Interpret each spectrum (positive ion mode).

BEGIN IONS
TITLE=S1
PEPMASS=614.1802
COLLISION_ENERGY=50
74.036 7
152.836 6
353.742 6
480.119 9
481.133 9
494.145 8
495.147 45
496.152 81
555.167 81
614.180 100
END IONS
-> Unknown. tR 4.0 min.

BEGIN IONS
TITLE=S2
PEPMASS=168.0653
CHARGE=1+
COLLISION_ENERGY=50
45.387 21
45.472 19
63.062 23
67.878 18
99.604 19
122.060 21 C7H8NO+ (loss of CH2O2)
150.055 100 C8H8NO2+ (loss of H2O)
END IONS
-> C8H10NO3+; most likely C8H9NO3 as [M+H]+. No structure assigned. tR 4.0 min.
Chance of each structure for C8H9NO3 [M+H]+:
Pyridoxal, Cc1ncc(CO)c(C=O)c1O, p=37%
none of these, p=63%

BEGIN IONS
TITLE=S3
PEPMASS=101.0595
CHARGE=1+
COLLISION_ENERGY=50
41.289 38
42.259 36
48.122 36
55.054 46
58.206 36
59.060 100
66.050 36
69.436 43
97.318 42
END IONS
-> C5H9O2+; most likely C5H8O2 as [M+H]+. No structure assigned. Much of the strong signal is not assigned to this ion. tR 4.0 min.

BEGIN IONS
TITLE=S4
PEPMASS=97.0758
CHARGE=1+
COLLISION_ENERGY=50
53.961 9
69.045 13 C3H5N2+ (loss of C2H4)
97.076 100 C5H9N2+ (precursor)
END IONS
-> The ion is C5H9N2+. This scan alone may not settle the call. tR 4.1 min.

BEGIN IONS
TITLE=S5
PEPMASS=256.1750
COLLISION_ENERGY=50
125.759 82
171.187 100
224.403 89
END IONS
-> Tentative composition C10H26NO6+. This scan alone may not settle the call. Much of the strong signal is not assigned to this ion. tR 4.1 min.

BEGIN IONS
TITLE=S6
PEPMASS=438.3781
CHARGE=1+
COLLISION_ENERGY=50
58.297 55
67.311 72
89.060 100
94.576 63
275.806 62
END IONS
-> The ion is C23H52NO6+. This scan alone may not settle the call. Much of the strong signal is not assigned to this ion. tR 4.0 min.

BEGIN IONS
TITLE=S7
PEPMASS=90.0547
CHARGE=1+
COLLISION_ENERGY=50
44.049 100 C2H6N+ (loss of CH2O2)
44.743 12
65.489 12
72.081 36
END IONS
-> [M+H]+ of C3H7NO2; best candidate, uncertain: Alanine, CC(N)C(=O)O. Class: Carboxylic acids and derivatives. tR 4.1 min.
Chance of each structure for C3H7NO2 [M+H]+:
Alanine, CC(N)C(=O)O, p=51%
Sarcosine, CNCC(=O)O, p=13%
none of these, p=36%

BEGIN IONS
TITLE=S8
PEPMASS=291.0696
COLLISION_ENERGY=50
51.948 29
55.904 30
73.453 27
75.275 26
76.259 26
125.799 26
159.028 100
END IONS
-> Tentative composition C10H12N4NaO5+. Much of the strong signal is not assigned to this ion. tR 4.1 min.

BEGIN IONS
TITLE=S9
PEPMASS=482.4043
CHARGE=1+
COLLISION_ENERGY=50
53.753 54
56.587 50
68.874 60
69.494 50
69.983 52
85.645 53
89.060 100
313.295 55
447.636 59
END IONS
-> Tentative composition C25H56NO7+. This scan alone may not settle the call. Much of the strong signal is not assigned to this ion. tR 4.1 min.

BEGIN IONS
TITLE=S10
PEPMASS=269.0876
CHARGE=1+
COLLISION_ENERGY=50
76.389 16
85.948 15
97.491 16
134.376 17
137.046 100 C5H5N4O+ (loss of C5H8O4)
192.155 15
END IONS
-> The ion is C10H13N4O5+. tR 4.0 min.
Chance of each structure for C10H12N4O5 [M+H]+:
Inosine, O=c1nc[nH]c2c1ncn2C1OC(CO)C(O)C1O, p=37%
Allopurinol riboside, OCC1OC(n2ncc3c(O)ncnc32)C(O)C1O, p=9%
O=c1ncn(C2OC(CO)C(O)C2O)c2nc[nH]c12, p=3%
none of these, p=51%

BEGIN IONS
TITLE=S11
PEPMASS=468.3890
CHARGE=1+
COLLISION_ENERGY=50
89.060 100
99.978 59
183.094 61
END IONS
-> Tentative composition C24H54NO7+. This scan alone may not settle the call. tR 4.0 min.

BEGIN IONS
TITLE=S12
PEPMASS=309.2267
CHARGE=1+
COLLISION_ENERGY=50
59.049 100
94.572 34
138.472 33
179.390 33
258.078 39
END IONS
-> Tentative composition C15H33O6+. This scan alone may not settle the call. Much of the strong signal is not assigned to this ion. tR 4.0 min.

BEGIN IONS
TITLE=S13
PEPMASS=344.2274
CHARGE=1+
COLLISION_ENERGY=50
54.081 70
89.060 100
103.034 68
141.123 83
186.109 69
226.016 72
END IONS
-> [M+NH4]+ of C14H30O8; best candidate, uncertain: heptaethylene glycol, OCCOCCOCCOCCOCCOCCOCCO. Much of the strong signal is not assigned to this ion. tR 4.0 min.

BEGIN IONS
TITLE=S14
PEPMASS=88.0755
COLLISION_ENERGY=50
40.837 13
43.018 14 C2H3O+ (loss of C2H7N)
46.092 13
46.195 12
70.065 52 C4H8N+ (loss of H2O)
85.192 13
85.677 12
88.076 100 C4H10NO+ (precursor)
END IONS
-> C4H10NO+; most likely C4H9NO as [M+H]+. No structure assigned. tR 4.1 min.
Chance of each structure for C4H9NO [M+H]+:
Dimethylacetamide, CC(=O)N(C)C, p=12%
3-aminobutan-2-one, CC(=O)C(C)N, p=7%
pyrrolidin-3-ol, OC1CCNC1, p=4%
2-(1-Aziridinyl)ethanol, OCCN1CC1, p=3%
none of these, p=74%

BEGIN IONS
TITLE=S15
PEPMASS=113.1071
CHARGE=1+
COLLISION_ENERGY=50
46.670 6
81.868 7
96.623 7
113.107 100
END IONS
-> The ion is C6H13N2+. This scan alone may not settle the call. tR 4.1 min.

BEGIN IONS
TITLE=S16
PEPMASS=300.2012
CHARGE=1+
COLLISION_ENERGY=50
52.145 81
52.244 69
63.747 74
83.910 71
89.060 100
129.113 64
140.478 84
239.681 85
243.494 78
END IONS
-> Tentative composition C12H30NO7+. This scan alone may not settle the call. Much of the strong signal is not assigned to this ion. tR 4.1 min.

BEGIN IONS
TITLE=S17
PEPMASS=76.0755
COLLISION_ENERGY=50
44.621 10
48.984 8
58.065 43 C3H8N+ (loss of H2O)
59.073 85
73.487 10
76.076 100 C3H10NO+ (precursor)
END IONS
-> C3H10NO+; most likely C3H9NO as [M+H]+. No structure assigned. The spectrum may be mixed. tR 4.1 min.
Chance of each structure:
Trimethylamine N-oxide, C[N+](C)(C)[O-] as [M+H]+, p=37%
N-methylethanamine oxide, CC[NH+](C)[O-] as [M+H]+, p=5%
Hydroxytrimethylaminium, C[N+](C)(C)O as [M]+, p=5%
none of these, p=53%

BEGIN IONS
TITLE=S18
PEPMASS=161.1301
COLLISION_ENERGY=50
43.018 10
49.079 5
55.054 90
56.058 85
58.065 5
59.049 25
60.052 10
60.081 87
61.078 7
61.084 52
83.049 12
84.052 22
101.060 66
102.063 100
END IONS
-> By mass alone: 101.060 C5H9O2+, 60.081 C3H10N+, 59.049 C3H7O+, 55.054 C4H7+, 43.018 C2H3O+. The spectrum may be mixed. tR 4.0 min.

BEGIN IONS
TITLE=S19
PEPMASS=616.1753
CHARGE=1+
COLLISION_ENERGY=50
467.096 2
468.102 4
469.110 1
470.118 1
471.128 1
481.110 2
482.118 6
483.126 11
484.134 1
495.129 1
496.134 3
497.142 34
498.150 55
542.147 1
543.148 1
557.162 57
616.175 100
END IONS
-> Candidate ion formulas, none certain: C24H36NNaO14P+, score 0.26. tR 4.1 min.

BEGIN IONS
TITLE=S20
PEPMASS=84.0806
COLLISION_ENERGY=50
42.034 100 C2H4N+ (loss of C3H6)
44.002 15
46.696 13
48.269 13
52.758 15
55.762 11
71.632 13
END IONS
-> Tentative composition C5H10N+. Possibly formed in the source. tR 4.1 min.

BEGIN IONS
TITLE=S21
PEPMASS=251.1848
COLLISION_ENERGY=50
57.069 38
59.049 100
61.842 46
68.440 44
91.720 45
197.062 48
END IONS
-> The ion is C12H27O5+. Much of the strong signal is not assigned to this ion. tR 4.0 min.

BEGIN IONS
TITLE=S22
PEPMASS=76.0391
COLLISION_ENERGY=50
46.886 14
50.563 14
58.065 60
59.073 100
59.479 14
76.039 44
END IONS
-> The ion is C2H6NO2+. Much of the strong signal is not assigned to this ion. tR 4.0 min.

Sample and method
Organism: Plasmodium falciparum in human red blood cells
Mass spectrometer: Thermo Orbitrap Exploris 240
Treatment: vehicle (DMSO)
Strain: PfD7-GFP
Health: infected
Material: red blood cells
Time: 8 h
This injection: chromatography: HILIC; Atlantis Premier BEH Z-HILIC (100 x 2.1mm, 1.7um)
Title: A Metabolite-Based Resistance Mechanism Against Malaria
